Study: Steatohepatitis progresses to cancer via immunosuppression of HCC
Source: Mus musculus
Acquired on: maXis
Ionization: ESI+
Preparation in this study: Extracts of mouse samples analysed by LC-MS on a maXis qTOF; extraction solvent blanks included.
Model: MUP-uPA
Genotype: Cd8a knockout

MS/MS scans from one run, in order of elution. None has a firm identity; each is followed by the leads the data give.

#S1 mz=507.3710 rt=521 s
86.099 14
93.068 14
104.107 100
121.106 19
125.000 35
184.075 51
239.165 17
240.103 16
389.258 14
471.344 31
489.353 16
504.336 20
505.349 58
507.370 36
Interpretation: Low-mass fragments fit 104.107 C5H14NO+. Commonly read as 104.107 (choline), though other structures fit.

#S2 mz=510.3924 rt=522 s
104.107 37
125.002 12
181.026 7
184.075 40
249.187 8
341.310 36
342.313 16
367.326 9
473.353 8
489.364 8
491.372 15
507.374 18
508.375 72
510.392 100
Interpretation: The ion is C26H57NO6P+.

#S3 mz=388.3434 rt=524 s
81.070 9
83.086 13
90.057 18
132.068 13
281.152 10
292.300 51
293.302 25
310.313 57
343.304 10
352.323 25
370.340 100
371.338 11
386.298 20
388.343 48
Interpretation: Ion formula probably C22H46NO4+. This scan alone may not settle the call.

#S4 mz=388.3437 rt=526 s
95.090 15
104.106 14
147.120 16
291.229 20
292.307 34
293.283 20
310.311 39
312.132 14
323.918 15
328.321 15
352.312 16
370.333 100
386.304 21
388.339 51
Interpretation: Ion formula probably C22H46NO4+. Much of the strong signal is not assigned to this ion.

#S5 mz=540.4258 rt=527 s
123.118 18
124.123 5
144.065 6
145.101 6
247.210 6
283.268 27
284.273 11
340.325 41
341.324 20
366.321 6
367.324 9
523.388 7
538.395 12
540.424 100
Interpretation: Ion formula probably C31H58NO6+.

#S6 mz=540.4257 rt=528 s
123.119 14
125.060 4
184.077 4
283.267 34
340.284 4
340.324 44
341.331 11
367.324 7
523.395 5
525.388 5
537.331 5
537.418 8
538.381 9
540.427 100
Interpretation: Ion formula probably C31H58NO6+.

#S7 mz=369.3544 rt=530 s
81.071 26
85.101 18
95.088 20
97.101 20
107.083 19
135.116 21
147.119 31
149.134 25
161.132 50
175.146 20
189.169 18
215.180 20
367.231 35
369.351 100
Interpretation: The ion is C27H45+. This scan alone may not settle the call. Much of the strong signal is not assigned to this ion.

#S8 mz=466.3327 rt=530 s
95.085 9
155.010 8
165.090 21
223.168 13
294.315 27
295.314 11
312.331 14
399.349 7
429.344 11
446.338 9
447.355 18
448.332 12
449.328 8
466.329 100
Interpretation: The ion is C23H49NO6P+. This scan alone may not settle the call.

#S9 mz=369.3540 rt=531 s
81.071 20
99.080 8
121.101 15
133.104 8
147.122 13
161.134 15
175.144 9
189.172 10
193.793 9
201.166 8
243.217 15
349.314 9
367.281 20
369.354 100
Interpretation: The ion is C27H45+. This scan alone may not settle the call.

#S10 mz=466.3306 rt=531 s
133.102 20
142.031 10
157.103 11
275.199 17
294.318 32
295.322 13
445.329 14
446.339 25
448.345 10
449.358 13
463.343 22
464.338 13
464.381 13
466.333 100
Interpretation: The ion is C23H49NO6P+. This scan alone may not settle the call.

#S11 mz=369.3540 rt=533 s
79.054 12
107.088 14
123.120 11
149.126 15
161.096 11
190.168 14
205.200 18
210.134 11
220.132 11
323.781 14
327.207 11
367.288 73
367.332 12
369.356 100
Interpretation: Low-mass fragments fit 79.054 C6H7+.

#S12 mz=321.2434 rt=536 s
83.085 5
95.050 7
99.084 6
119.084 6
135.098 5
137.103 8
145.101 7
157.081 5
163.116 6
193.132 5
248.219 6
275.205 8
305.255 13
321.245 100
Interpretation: Ion formula probably C20H33O3+. This scan alone may not settle the call.

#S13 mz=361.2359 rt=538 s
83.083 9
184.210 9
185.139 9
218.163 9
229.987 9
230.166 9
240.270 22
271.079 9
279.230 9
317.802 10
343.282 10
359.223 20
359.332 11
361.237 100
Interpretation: Ion formula probably C22H33O4+. This scan alone may not settle the call.

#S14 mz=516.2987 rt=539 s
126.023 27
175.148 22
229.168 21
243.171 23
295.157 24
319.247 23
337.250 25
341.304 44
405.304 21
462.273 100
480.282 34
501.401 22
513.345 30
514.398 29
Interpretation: Ion formula probably C26H46NO7S+.

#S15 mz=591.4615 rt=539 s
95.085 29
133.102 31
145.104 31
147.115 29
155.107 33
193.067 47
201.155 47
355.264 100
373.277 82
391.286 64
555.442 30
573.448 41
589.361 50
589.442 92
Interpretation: Ion formula probably C36H63O6+.
